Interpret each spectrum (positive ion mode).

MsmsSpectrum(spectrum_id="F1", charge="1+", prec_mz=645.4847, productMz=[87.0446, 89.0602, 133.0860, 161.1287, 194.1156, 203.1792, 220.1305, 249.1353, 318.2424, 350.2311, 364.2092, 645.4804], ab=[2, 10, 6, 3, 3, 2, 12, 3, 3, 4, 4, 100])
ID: Low-mass fragments fit 161.1287 C7H17N2O2+, 89.0602 C4H9O2+, 87.0446 C4H7O2+. No formula scored well. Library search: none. RT = 181 s

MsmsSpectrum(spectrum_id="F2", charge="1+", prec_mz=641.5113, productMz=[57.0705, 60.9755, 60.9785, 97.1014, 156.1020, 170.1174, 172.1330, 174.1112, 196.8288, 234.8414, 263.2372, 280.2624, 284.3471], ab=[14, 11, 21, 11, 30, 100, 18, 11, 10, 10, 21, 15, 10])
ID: Low-mass fragments fit 97.1014 C7H13+, 57.0705 C4H9+. No formula scored well. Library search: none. RT = 224 s

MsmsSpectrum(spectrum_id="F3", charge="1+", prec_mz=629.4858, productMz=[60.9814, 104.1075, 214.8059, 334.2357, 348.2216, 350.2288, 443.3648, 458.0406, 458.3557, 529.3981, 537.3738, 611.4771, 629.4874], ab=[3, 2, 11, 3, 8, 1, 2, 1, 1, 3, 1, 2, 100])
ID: Precursor loses H2O to 611.4771. Low-mass fragments fit 104.1075 C5H14NO+. No formula scored well. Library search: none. RT = 197 s

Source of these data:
Source: Mus musculus
Mass spectrometer: Thermo Q Exactive HF-X Orbitrap
Genotype: wild type
Extract: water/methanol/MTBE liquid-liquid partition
Material: liver
Strain: C57BL/6J
Method: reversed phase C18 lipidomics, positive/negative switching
This injection: chromatography: Reversed phase; Acquity BEH C18 (100 x 2.1mm, 1.7um)
Dataset: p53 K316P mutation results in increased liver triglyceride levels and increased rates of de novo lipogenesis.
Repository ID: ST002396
